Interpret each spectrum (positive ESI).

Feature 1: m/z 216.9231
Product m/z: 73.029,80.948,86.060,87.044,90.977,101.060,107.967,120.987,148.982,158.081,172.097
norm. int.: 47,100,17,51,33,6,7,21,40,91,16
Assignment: No confident match or formula. Elutes at 6.5 min.

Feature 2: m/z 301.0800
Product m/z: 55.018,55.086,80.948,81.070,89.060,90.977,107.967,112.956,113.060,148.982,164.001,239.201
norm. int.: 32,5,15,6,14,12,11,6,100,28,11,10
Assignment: Small ions: 89.060 C4H9O2+, 81.070 C6H9+, 55.018 C3H3O+. Elutes at 7.1 min.

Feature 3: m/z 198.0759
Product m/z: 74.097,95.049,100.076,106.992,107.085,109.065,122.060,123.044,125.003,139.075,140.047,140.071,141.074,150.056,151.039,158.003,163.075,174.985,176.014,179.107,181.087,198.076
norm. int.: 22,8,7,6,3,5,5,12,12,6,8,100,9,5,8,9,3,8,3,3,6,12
assignment: -,C6H7O+,C5H10NO+,-,-,C7H9O+,C7H8NO+,C7H7O2+,-,C8H11O2+,-,C7H10NO2+,-,C8H8NO2+,C8H7O3+,-,-,-,-,-,-,C9H12NO4+ precursor
Assignment: C9H12NO4+; most likely C9H11NO4 as [M+H]+. No structure assigned. (p = 0.81). Elutes at 8.7 min.

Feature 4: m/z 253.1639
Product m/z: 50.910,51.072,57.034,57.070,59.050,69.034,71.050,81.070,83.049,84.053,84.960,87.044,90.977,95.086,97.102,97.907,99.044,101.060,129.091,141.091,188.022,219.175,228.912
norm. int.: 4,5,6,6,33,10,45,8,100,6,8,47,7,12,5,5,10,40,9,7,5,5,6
assignment: -,-,C3H5O+,C4H9+,C3H7O+,C4H5O+,C4H7O+,C6H9+,C5H7O+,-,-,C4H7O2+,-,C7H11+,C7H13+,-,C5H7O2+,C5H9O2+,C7H13O2+,C8H13O2+,-,-,-
Assignment: C11H25O6+; most likely C11H24O6 as [M+H]+. No structure assigned. (p = 0.90). Elutes at 8.8 min.
Structure candidates for C11H24O6 [M+H]+, most likely first: CC(O)COCC(CO)(CO)COCC(C)O (in silico), p=0.15; none of these, p=0.85

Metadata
Organism: Homo sapiens
Acquired on: Q Exactive
Study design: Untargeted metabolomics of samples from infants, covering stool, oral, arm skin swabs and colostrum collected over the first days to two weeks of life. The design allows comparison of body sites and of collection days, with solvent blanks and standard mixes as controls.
Time: day 2
Extract: ethanol-water (9:1)
Method: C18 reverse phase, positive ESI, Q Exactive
Material: arm skin swab
MassIVE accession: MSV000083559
